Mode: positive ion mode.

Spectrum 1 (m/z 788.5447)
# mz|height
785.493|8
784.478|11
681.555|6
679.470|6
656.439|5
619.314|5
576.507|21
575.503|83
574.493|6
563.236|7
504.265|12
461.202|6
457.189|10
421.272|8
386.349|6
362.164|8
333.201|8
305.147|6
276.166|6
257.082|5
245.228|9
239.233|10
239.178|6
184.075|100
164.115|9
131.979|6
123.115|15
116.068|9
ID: Tentative composition C42H79NO10P+. Likely class: Glycerophospholipids. tR 9.9 min.
Candidates for C42H78NO10P [M+H]+, with the chance of each: CCCCCC=CCC=CCCCCCCCC(=O)OC(COC(=O)CCCCCCCCCCCCCCC)COP(=O)(O)OCCNC(C)C(=O)O: 0.14 | other: 0.86
Fragment ions: 184.075 = C12H10NO+ | 245.228 = C18H29+ | 575.503 = C37H67O4+ | 679.470 = C39H68O7P+

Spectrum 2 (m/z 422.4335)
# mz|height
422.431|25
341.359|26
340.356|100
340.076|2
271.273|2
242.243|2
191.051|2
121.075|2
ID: Tentative composition C28H56NO+. A better scan would help confirm this. tR 9.9 min.
Candidates for C28H55NO [M+H]+, with the chance of each: N-cyclohexyldocosanamide, CCCCCCCCCCCCCCCCCCCCCC(=O)NC1CCCCC1: 0.11 | other: 0.89
Fragment ions: 340.356 = C22H46NO+ loss of C6H10 | 422.431 = C28H56NO+ precursor

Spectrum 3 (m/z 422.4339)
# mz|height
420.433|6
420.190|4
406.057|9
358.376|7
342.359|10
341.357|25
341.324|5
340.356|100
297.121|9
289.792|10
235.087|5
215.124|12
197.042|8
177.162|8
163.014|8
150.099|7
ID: C28H56NO+; most likely C28H55NO as [M+H]+. No structure assigned. A better scan would help confirm this. tR 9.9 min.
Candidates for C28H55NO [M+H]+, with the chance of each: N-cyclohexyldocosanamide, CCCCCCCCCCCCCCCCCCCCCC(=O)NC1CCCCC1: 0.28 | other: 0.72
Fragment ions: 177.162 = C13H21+ | 340.356 = C22H46NO+ loss of C6H10

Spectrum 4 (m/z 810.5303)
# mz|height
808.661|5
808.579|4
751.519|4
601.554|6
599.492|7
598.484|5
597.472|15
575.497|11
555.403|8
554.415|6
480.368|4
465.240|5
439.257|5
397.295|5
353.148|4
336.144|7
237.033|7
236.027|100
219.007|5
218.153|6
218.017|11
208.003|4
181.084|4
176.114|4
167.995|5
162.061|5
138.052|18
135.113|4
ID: C42H78NNaO10P+; most likely C42H78NO10P as [M+Na]+. No structure assigned. Likely class: Glycerophospholipids. A better scan would help confirm this. tR 9.9 min.
Candidates for C42H78NO10P [M+Na]+, with the chance of each: CCCCCC=CCC=CCCCCCCCC(=O)OC(COC(=O)CCCCCCCCCCCCCCC)COP(=O)(O)OCCNC(C)C(=O)O: 0.38 | other: 0.62
Fragment ions: 138.052 = C5H9NNaO2+ | 218.017 = C5H10NNaO5P+ | 218.153 = C14H20NO+ | 465.240 = C23H39NaO6P+

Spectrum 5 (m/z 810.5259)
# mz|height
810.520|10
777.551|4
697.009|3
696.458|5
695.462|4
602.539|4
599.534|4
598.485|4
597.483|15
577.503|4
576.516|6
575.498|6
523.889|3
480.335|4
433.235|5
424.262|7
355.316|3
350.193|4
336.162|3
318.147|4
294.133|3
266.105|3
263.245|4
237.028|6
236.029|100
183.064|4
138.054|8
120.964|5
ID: C42H78NNaO10P+; most likely C42H78NO10P as [M+Na]+. No structure assigned. Likely class: Glycerophospholipids. tR 10.0 min.
Candidates for C42H78NO10P [M+Na]+, with the chance of each: CCCCCC=CCC=CCCCCCCCC(=O)OC(COC(=O)CCCCCCCCCCCCCCC)COP(=O)(O)OCCNC(C)C(=O)O: 0.46 | other: 0.54
Fragment ions: 138.054 = C7H8NO2+ | 236.029 = C5H12NNaO6P+ | 237.028 = C9H11NaO4P+ | 810.520 = C42H78NNaO10P+ precursor

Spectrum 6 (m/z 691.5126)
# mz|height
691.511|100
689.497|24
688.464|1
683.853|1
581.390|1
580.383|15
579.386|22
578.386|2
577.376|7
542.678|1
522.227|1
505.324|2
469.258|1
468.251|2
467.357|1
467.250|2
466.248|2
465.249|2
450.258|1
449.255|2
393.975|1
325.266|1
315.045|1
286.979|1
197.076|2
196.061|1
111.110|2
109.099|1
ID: Tentative composition C39H72NaO8+. Another ion of the same compound would help confirm this. tR 10.0 min.

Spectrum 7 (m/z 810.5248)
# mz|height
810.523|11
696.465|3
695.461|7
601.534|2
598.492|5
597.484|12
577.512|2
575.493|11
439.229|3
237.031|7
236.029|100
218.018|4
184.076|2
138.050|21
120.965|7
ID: C42H78NNaO10P+; most likely C42H78NO10P as [M+Na]+. No structure assigned. Likely class: Glycerophospholipids. tR 10.1 min.
Candidates for C42H78NO10P [M+Na]+, with the chance of each: CCCCCC=CCC=CCCCCCCCC(=O)OC(COC(=O)CCCCCCCCCCCCCCC)COP(=O)(O)OCCNC(C)C(=O)O: 0.46 | other: 0.54
Fragment ions: 218.018 = C5H10NNaO5P+ | 236.029 = C5H12NNaO6P+ | 810.523 = C42H78NNaO10P+ precursor

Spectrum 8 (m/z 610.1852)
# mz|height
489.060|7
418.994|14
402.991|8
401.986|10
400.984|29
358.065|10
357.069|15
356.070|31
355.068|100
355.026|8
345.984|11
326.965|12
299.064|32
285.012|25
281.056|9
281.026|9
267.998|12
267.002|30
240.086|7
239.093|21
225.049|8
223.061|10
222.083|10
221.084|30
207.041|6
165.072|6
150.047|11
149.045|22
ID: Likely siloxane background ion. A better scan would help confirm this. tR 10.2 min.

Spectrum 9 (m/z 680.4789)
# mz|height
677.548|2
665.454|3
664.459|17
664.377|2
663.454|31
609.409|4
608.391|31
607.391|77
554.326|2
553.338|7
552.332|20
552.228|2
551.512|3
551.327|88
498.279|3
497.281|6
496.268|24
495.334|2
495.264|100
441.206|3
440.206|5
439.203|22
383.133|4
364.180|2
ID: [M+NH4]+ of C42H63O4P, probably Tris(2,4-di-tert-butylphenyl)phosphate, CC(C)(C)c1ccc(OP(=O)(Oc2ccc(C(C)(C)C)cc2C(C)(C)C)Oc2ccc(C(C)(C)C)cc2C(C)(C)C)c(C(C)(C)C)c1. Likely class: Organic phosphoric acids and derivatives. tR 10.4 min.
Candidates for C42H63O4P [M+NH4]+, with the chance of each: Tris(2,4-di-tert-butylphenyl)phosphate, CC(C)(C)c1ccc(OP(=O)(Oc2ccc(C(C)(C)C)cc2C(C)(C)C)Oc2ccc(C(C)(C)C)cc2C(C)(C)C)c(C(C)(C)C)c1: 0.79 | other: 0.21
Fragment ions: 439.203 = C26H32O4P+ | 495.264 = C30H40O4P+ | 497.281 = C30H42O4P+ | 551.327 = C34H48O4P+ | 607.391 = C38H56O4P+ loss of C4H11N | 663.454 = C42H64O4P+ loss of NH3

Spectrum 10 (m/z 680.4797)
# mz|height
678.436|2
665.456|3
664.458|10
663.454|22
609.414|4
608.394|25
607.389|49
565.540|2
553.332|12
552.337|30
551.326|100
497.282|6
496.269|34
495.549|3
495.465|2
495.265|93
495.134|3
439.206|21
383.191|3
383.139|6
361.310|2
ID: [M+NH4]+ of C42H63O4P, probably Tris(2,4-di-tert-butylphenyl)phosphate, CC(C)(C)c1ccc(OP(=O)(Oc2ccc(C(C)(C)C)cc2C(C)(C)C)Oc2ccc(C(C)(C)C)cc2C(C)(C)C)c(C(C)(C)C)c1. Likely class: Organic phosphoric acids and derivatives. tR 10.4 min.
Candidates for C42H63O4P [M+NH4]+, with the chance of each: Tris(2,4-di-tert-butylphenyl)phosphate, CC(C)(C)c1ccc(OP(=O)(Oc2ccc(C(C)(C)C)cc2C(C)(C)C)Oc2ccc(C(C)(C)C)cc2C(C)(C)C)c(C(C)(C)C)c1: 0.79 | other: 0.21
Fragment ions: 383.139 = C22H24O4P+ | 439.206 = C26H32O4P+ | 495.265 = C30H40O4P+ | 497.282 = C30H42O4P+ | 551.326 = C34H48O4P+ | 607.389 = C38H56O4P+ loss of C4H11N | 663.454 = C42H64O4P+ loss of NH3

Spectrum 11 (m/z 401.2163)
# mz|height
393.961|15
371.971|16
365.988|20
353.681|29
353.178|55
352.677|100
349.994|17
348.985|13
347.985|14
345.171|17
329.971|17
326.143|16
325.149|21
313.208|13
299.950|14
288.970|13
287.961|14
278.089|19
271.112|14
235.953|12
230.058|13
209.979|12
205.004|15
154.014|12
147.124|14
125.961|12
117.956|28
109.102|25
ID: Low-mass fragments fit 154.014 C6H4NO4+, 147.124 C5H15N4O+, 109.102 C8H13+. tR 10.4 min.

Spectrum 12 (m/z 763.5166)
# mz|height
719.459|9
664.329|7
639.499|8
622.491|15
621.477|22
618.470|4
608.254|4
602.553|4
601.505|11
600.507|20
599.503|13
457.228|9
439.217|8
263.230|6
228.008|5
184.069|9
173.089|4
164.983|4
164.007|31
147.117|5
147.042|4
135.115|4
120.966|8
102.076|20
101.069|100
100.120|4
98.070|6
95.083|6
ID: Low-mass fragments fit 147.117 C11H15+, 101.069 C4H9N2O+. tR 10.4 min.

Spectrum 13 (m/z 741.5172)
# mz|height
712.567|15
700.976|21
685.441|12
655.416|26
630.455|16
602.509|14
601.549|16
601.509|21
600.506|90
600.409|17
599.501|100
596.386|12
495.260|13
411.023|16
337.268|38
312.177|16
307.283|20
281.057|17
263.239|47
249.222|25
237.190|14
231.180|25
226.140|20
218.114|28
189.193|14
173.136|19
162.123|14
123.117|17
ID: Low-mass fragments fit 162.123 C6H16N3O2+, 123.117 C9H15+. tR 10.4 min.

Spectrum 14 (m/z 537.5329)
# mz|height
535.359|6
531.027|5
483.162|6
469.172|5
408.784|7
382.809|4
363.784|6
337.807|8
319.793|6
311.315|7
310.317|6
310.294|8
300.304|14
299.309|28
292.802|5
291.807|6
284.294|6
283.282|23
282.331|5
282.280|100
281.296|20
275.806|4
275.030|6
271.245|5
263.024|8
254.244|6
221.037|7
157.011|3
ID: [M+H]+ of C34H68N2O2; a weak lead is N-[2-(hexadecanoylamino)ethyl]hexadecanamide, CCCCCCCCCCCCCCCC(=O)NCCNC(=O)CCCCCCCCCCCCCCC or something close to it. Likely class: Fatty Acyls. A better scan would help confirm this. tR 10.4 min.
Candidates for C34H68N2O2 [M+H]+, with the chance of each: N-[2-(hexadecanoylamino)ethyl]hexadecanamide, CCCCCCCCCCCCCCCC(=O)NCCNC(=O)CCCCCCCCCCCCCCC: 0.59 | other: 0.41
Fragment ions: 281.296 = C18H37N2+ | 282.280 = C18H36NO+ | 284.294 = C18H38NO+

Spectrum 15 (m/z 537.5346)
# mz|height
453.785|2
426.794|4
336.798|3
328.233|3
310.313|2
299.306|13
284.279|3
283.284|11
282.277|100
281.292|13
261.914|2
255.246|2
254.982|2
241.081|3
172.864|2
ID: [M+H]+ of C34H68N2O2; a weak lead is N-[2-(hexadecanoylamino)ethyl]hexadecanamide, CCCCCCCCCCCCCCCC(=O)NCCNC(=O)CCCCCCCCCCCCCCC or something close to it. Likely class: Fatty Acyls. tR 10.4 min.
Candidates for C34H68N2O2 [M+H]+, with the chance of each: N-[2-(hexadecanoylamino)ethyl]hexadecanamide, CCCCCCCCCCCCCCCC(=O)NCCNC(=O)CCCCCCCCCCCCCCC: 0.65 | other: 0.35
Fragment ions: 281.292 = C18H37N2+ | 282.277 = C18H36NO+ | 299.306 = C18H39N2O+

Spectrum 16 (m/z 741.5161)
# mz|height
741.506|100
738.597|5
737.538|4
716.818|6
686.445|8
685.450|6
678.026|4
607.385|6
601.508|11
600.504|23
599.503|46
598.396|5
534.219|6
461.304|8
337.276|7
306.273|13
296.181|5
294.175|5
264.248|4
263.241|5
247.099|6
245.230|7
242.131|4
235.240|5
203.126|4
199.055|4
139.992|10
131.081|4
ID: Tentatively the lipid PE 34:1 (C39H76NO8P, [M+Na]+). What was isolated is the M+1 isotope of that ion. tR 10.4 min.

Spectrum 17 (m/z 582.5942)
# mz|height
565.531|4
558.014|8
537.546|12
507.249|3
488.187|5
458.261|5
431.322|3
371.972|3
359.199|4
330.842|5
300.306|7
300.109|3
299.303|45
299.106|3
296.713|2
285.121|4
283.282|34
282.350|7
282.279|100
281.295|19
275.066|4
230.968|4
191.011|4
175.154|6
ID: Tentative composition C36H76N3O2+. A better scan would help confirm this. tR 10.5 min.
Candidates for C36H72N2O2 [M+NH4]+, with the chance of each: N-[2-(hexadecanoylamino)ethyl]octadecanamide, CCCCCCCCCCCCCCCCCC(=O)NCCNC(=O)CCCCCCCCCCCCCCC: 0.30 | other: 0.70
Fragment ions: 281.295 = C18H37N2+ | 282.279 = C18H36NO+ | 299.303 = C18H39N2O+

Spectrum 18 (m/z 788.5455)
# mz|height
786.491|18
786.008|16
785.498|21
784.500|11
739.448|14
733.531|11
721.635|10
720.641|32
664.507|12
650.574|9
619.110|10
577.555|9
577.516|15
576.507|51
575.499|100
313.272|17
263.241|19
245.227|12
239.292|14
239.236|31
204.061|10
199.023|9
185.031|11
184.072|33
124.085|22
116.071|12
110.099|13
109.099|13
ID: Tentative composition C42H79NO10P+. Likely class: Glycerophospholipids. tR 10.5 min.
Candidates for C42H78NO10P [M+H]+, with the chance of each: CCCCCC=CCC=CCCCCCCCC(=O)OC(COC(=O)CCCCCCCCCCCCCCC)COP(=O)(O)OCCNC(C)C(=O)O: 0.10 | other: 0.90
Fragment ions: 116.071 = C5H10NO2+ | 184.072 = C5H15NO4P+ | 199.023 = C8H7O6+ | 239.236 = C16H31O+ | 245.227 = C18H29+ | 313.272 = C19H37O3+ | 576.507 = C33H71NO4P+ | 577.516 = C37H69O4+ | 577.555 = C38H73O3+ | 664.507 = C39H71NO5P+ | 733.531 = C40H78O9P+ loss of C2HNO

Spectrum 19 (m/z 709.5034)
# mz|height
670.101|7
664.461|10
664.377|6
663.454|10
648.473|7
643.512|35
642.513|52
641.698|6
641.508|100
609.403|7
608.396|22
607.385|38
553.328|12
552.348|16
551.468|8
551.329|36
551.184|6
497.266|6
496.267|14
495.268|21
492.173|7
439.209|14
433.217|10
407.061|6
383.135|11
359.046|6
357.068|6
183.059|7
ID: Tentative composition C37H74O10P+. Another ion of the same compound would help confirm this. tR 10.6 min.

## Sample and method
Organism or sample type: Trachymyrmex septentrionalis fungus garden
Mass spectrometer: maXis
This injection: method: C18 UHPLC, maXis Q-TOF ESI; extract: DCM:MeOH 2:1; material: fungus garden
Data set: 20180213 NSF FGA metadata MassIVE
MassIVE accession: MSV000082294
